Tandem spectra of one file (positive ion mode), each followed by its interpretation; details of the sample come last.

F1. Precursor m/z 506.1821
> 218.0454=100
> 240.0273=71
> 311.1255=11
Formula candidates: C19H33NNaO13+ 0.12. Retention time: 17.6 min.

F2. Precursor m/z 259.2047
> 161.1323=5 C12H17+ loss of C6H10O
> 173.1324=100 C13H17+ loss of C5H10O
> 215.0401=9
> 241.1947=3
> 245.0502=6
> 259.2051=16 precursor
Best ion formula, uncertain: C18H27O+. Retention time: 19.3 min.
Possible structures for C18H26O [M+H]+ (probability): CC12CCC3C4CCCC=C4CCC3C1CCC2=O (0.16); CC(C)c1ccc2c(c1)CCC1C(O)CCCC21C (0.12); CC(=O)C1C(C)C(C)(C)c2cc(C)ccc2C1(C)C (0.04); not listed (0.68)

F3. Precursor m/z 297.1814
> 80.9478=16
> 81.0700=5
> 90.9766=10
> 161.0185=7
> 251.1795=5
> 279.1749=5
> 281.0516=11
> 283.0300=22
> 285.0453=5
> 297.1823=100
Best ion formula, uncertain: C15H25N2O4+. The call may need more than this one scan. Retention time: 19.6 min.

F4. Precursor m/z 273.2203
> 85.0647=15 C5H9O+
> 129.0181=100
> 139.0025=14
> 199.1484=17 C15H19+ loss of C4H10O
> 215.1792=21 C16H23+ loss of C3H6O
> 217.1584=28 C15H21O+ loss of C4H8
> 227.1791=50 C17H23+ loss of C2H6O
> 255.1740=32
> 255.2100=25 C19H27+ loss of H2O
> 273.2206=70 precursor
Composition C19H29O+; not identified further. Retention time: 19.7 min.

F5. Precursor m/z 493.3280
> 59.0494=3 C3H7O+
> 90.9767=1
> 117.0909=1 C6H13O2+
> 240.0280=2
> 311.1259=1 C17H20NaO4+
> 357.1464=15
> 375.1589=1
> 449.3385=16 C29H46NaO2+ loss of CO2
> 475.3181=1 C30H44NaO3+ loss of H2O
> 493.3292=100 precursor
Likely formula C30H46O4 ([M+Na]+, ion C30H46NaO4+). Retention time: 19.8 min.
Possible structures for C30H46O4 [M+Na]+ (probability): Gypsogenin, CC1(C)CCC2(C(=O)O)CCC3(C)C(=CCC4C5(C)CCC(O)C(C)(C=O)C5CCC43C)C2C1 (0.19); 3-Oxopomolic acid, CC1CCC2(C(=O)O)CCC3(C)C(=CCC4C5(C)CCC(=O)C(C)(C)C5CCC43C)C2C1(C)O (0.04); Sculponeatic acid, CC1(C)C=C(CO)C2(C)C1CCC1(C)C2CC=C2C3C(O)C(C)(C)CCC3(C(=O)O)CCC21C (0.03); not listed (0.74)

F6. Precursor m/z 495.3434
> 80.9477=4
> 142.9384=2
> 311.1259=13 C17H20NaO4+
> 383.1397=4
> 439.2021=2
> 451.3540=69 C29H48NaO2+ loss of CO2
> 495.3433=100 precursor
Likely formula C30H48O4 ([M+Na]+, ion C30H48NaO4+). Retention time: 19.9 min.
Possible structures for C30H48O4 [M+Na]+ (probability): Hederagenin, CC1(C)CCC2(C(=O)O)CCC3(C)C(=CCC4C5(C)CCC(O)C(C)(CO)C5CCC43C)C2C1 (0.38); Echinocystic acid, CC1(C)CCC2(C(=O)O)C(O)CC3(C)C(=CCC4C5(C)CCC(O)C(C)(C)C5CCC43C)C2C1 (0.08); Maslinic acid, CC1(C)CCC2(C(=O)O)CCC3(C)C(=CCC4C5(C)CC(O)C(O)C(C)(C)C5CCC43C)C2C1 (0.05); not listed (0.49)

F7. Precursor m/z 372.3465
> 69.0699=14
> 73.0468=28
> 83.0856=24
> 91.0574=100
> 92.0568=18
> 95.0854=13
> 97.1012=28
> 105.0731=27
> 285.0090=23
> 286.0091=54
Small ions: 97.1012 C7H13+, 95.0854 C7H11+, 83.0856 C6H11+, 69.0699 C5H9+. Retention time: 20.0 min.

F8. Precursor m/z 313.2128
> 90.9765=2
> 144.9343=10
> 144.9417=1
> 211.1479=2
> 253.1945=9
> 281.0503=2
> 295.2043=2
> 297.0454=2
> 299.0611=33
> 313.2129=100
Composition C19H30NaO2+; not identified further. This ion alone may not settle the call. Retention time: 20.0 min.

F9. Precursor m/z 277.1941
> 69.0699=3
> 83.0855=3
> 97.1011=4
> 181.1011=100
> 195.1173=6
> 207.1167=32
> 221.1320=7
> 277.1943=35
Formula candidates: C21H25+ 0.82. If C21H25+: fragment formulas: 221.1320 C17H17+, 207.1167 C16H15+, 195.1173 C15H15+, 181.1011 C14H13+. Retention time: 20.9 min.

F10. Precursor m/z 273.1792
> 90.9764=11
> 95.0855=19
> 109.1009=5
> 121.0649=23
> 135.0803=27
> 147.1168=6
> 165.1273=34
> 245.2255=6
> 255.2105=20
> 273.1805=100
Small ions: 109.1009 C8H13+, 95.0855 C7H11+. Formula candidates: C13H25N2O4+ 0.12. Retention time: 21.3 min.

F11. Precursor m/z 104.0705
> 56.0496=100 C3H6N+ loss of CH4O2
> 58.0653=25 C3H8N+ loss of CH2O2
> 60.0809=22 C3H10N+ loss of CO2
> 72.0444=7 C3H6NO+ loss of CH4O
> 90.9853=8
> 104.0707=26 precursor
Likely formula C4H9NO2 ([M+H]+, ion C4H10NO2+). Retention time: 21.4 min.

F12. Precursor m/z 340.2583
> 96.0807=5 C6H10N+
> 114.0913=6 C6H12NO+
> 209.1647=27 C12H21N2O+
> 226.1910=3
> 227.1751=18 C12H23N2O2+
> 322.2481=100 C18H32N3O2+ loss of H2O
> 340.2587=71 precursor
Likely O=C1CCCCCNC(=O)CCCCCNC(=O)CCCCCN1 (C18H33N3O3, [M+H]+). Class: Lactams. Retention time: 26.9 min.
Possible structures for C18H33N3O3 [M+H]+ (probability): O=C1CCCCCNC(=O)CCCCCNC(=O)CCCCCN1 (0.74); not listed (0.26)

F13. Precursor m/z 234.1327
> 71.0949=6
> 93.0696=8 C7H9+
> 111.0440=13 C6H7O2+
> 130.9773=40
> 152.8869=7
> 155.0704=22 C8H11O3+ loss of C2H9NO2
> 173.0807=42 C8H13O4+ loss of C2H7NO
> 188.1150=8
> 199.0969=7 C10H15O4+ loss of H2O + NH3
> 217.1065=100 C10H17O5+ loss of NH3
Likely Lactone G (AA-DEG), O=C1CCCCC(=O)OCCOCCO1 (C10H16O5, [M+NH4]+). Retention time: 27.0 min.
Possible structures for C10H16O5 [M+NH4]+ (probability): Lactone G (AA-DEG), O=C1CCCCC(=O)OCCOCCO1 (0.82); not listed (0.18)

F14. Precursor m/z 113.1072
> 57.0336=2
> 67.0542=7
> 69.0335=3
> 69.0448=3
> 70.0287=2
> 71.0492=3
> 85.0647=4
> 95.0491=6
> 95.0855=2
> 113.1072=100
Likely formula C6H12N2 ([M+H]+, ion C6H13N2+). Retention time: 27.1 min.

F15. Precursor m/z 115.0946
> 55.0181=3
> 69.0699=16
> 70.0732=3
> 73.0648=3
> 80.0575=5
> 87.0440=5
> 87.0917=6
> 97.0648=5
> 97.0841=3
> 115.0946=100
Losses from the precursor: H2O to 97.0841, H2O + NH3 to 80.0575. Retention time: 27.9 min.

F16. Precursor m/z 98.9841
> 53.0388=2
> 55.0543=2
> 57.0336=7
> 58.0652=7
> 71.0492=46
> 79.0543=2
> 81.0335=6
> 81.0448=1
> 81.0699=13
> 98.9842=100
No annotation. Retention time: 30.0 min.

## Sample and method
Mass spectrometer: Q Exactive HF
Preparation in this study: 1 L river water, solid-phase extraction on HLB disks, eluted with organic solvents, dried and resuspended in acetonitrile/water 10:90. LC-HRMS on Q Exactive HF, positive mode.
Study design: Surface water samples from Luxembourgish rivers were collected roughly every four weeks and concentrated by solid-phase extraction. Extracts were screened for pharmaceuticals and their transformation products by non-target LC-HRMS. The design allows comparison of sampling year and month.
Material: river surface water
Extract: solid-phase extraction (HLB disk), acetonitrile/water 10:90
Method: LC-HRMS Q Exactive HF, positive mode
Setting: river, Luxembourg monitoring
Data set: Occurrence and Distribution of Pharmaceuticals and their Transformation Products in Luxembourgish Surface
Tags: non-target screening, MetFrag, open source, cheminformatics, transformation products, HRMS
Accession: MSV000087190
